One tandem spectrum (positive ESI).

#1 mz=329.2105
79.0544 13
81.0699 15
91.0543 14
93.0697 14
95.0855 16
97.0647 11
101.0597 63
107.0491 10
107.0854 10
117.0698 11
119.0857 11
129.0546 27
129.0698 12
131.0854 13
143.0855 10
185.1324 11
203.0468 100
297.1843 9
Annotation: Ion formula probably C21H29O3+. This scan alone may not settle the call. RT 10.8 min.
Peaks: 79.0544: C6H7+; 81.0699: C6H9+; 91.0543: C7H7+; 93.0697: C7H9+; 95.0855: C7H11+; 97.0647: C6H9O+; 101.0597: C5H9O2+; 107.0491: C7H7O+; 107.0854: C8H11+; 117.0698: C9H9+; 119.0857: C9H11+; 129.0546: C6H9O3+; 129.0698: C10H9+; 131.0854: C10H11+ (C11H18O3 lost); 143.0855: C11H11+ (C10H18O3 lost); 185.1324: C14H17+ (C7H12O3 lost); 297.1843: C20H25O2+ (CH4O lost)

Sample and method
Source given for the study: environmental samples
MS platform: Q Exactive
Latitude and longitude as deposited: 34.85 N, 121.55 W
Method: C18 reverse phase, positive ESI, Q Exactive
Material: seawater dissolved organic matter
Extract: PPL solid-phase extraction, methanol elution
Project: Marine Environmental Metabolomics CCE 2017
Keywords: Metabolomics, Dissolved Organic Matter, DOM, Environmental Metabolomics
